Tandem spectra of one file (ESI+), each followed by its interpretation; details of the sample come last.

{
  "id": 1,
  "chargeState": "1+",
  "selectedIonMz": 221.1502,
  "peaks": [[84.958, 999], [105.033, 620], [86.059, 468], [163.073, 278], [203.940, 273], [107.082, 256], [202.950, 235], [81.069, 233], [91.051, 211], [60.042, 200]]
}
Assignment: Ion formula C12H22NaO2+; adduct and structure open. Another ion of the same compound would help confirm this. Elutes at 15.5 min.

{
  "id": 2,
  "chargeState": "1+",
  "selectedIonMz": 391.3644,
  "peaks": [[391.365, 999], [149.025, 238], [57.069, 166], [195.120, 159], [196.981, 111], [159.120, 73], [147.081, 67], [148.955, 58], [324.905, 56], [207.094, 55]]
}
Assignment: Tentative composition C23H48N2NaO+. Another ion of the same compound would help confirm this. Elutes at 15.5 min.

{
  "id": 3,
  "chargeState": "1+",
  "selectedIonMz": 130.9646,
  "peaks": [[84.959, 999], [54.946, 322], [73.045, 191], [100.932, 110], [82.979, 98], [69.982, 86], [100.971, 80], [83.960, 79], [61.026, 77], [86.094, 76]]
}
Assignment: Reads as inorganic or metal-containing ion. Elutes at 15.6 min.

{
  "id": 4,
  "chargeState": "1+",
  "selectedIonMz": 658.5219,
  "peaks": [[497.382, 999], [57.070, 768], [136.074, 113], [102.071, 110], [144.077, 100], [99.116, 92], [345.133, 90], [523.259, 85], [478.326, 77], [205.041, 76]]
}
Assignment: Likely formula C37H68O8 ([M+NH4]+, ion C37H72NO8+). This scan alone may not settle the call. Elutes at 15.6 min.
Ranked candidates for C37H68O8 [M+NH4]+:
  CCCCC(CC)C(=O)OCC(COC(=O)C(CC)CCCC)(COC(=O)C(CC)CCCC)COC(=O)C(CC)CCCC, p=31%
  CCCC(CCC)C(=O)OCC(COC(=O)C(CCC)CCC)(COC(=O)C(CCC)CCC)COC(=O)C(CCC)CCC, p=10%
  CC(C)C(C(=O)OCC(COC(=O)C(C(C)C)C(C)C)(COC(=O)C(C(C)C)C(C)C)COC(=O)C(C(C)C)C(C)C)C(C)C, p=3%
  [3-octanoyloxy-2,2-bis(octanoyloxymethyl)propyl] octanoate, CCCCCCCC(=O)OCC(COC(=O)CCCCCCC)(COC(=O)CCCCCCC)COC(=O)CCCCCCC, p=3%
  something else, p=53%

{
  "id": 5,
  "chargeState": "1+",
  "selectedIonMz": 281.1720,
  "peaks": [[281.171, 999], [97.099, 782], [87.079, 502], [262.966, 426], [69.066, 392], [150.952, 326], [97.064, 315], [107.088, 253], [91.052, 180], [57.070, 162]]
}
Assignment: Ion formula C14H26NaO4+; adduct and structure open. This scan alone may not settle the call. Some main peaks are unassigned, so the spectrum may be mixed. Elutes at 15.6 min.

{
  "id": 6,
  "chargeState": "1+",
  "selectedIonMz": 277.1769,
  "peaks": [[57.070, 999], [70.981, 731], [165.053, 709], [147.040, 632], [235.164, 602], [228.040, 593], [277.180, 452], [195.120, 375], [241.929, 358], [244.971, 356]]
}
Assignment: Mass differences fit C2H2O to 235.164. No formula scored well. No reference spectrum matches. Elutes at 15.6 min.

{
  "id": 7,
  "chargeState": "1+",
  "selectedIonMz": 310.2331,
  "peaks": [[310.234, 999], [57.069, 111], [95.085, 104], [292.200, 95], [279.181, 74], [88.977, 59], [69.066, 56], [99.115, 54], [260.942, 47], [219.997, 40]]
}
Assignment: Ion formula C16H33NNaO3+; adduct and structure open. Another ion of the same compound would help confirm this. Elutes at 15.6 min.

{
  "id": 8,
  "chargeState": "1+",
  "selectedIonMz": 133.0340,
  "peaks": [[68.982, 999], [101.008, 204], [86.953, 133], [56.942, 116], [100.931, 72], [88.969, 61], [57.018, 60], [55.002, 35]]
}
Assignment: Probably not a sample metabolite as such: magnesium adduct ion, MgC3H9O4+. Elutes at 15.6 min.

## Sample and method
Instrument: 6545 Q-TOF LC/MS
Run type: blank
Study: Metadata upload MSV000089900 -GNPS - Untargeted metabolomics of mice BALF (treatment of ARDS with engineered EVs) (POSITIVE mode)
